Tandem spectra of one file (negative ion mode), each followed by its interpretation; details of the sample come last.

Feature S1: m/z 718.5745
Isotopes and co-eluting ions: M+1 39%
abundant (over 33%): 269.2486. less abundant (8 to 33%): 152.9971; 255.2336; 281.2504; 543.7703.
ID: Best ion formula, uncertain: C40H81NO7P-. Class: Glycerophospholipids. RT 1048 s. Collision energy 30.
Peak formulas, by exact mass: 255.2336 C16H31O2- | 269.2486 C17H33O2-

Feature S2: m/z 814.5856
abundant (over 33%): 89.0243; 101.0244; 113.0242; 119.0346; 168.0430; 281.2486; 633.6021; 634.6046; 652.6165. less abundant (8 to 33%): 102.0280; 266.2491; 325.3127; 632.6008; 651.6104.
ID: No formula scored well. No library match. The spectrum may be mixed. RT 1047 s. Collision energy 30.

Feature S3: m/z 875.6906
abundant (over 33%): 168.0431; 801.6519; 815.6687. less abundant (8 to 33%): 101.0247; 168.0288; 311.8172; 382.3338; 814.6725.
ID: Losses from the precursor: C2H4O2 to 815.6687. No formula scored well. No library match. The spectrum may be mixed. RT 1047 s. Collision energy 30.

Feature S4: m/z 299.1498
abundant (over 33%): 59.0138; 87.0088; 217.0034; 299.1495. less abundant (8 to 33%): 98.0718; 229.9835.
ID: Best ion formula, uncertain: C15H23O6-. The spectrum may be mixed. RT 1046 s. Collision energy 30.
Peak formulas, by exact mass: 59.0138 C2H3O2- | 87.0088 C3H3O3- | 299.1495 C15H23O6- precursor

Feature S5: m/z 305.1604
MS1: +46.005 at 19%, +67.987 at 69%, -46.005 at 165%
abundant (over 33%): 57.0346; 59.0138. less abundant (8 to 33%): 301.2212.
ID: Best ion formula, uncertain: C14H25O7-. RT 1047 s. Collision energy 30.
Peak formulas, by exact mass: 57.0346 C3H5O- | 59.0138 C2H3O2-

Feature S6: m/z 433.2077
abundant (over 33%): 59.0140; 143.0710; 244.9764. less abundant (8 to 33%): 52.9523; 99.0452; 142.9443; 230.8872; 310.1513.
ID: Best ion formula, uncertain: C20H33O10-. This scan alone may not settle the call. Some main peaks are unassigned, so the spectrum may be mixed. The spectrum may be mixed. RT 1046 s. Collision energy 30.

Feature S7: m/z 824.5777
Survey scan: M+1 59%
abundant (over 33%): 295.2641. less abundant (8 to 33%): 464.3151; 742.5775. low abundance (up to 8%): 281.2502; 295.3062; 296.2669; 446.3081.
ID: A weak lead: PE O-38:2, C43H84NO7P, [M-H+HCOONa]-. This ion alone may not settle the call. RT 1046 s. Collision energy 30.
Peak formulas, by exact mass: 295.2641 C19H35O2- | 464.3151 C23H47NO6P- | 742.5775 C42H81NO7P- (loss of C2H3NaO2)

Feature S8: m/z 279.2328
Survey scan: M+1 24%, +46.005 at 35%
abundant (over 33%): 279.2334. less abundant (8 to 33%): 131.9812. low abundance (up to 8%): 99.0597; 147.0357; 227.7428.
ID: Best ion formula, uncertain: C18H31O2-. This ion alone may not settle the call. RT 1048 s. Collision energy 30.

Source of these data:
Sample origin: Caenorhabditis elegans
Mass spectrometer: Thermo Orbitrap ID-X Tribrid
Sample metadata: method: negative mode lipidomics, C18; genotype: wild type; medium: NGM plates with OP50, 51 mM NaCl; time: day 1 adult; material: whole worms (day 1 adults); sample source: C.Elegans tissue
Title: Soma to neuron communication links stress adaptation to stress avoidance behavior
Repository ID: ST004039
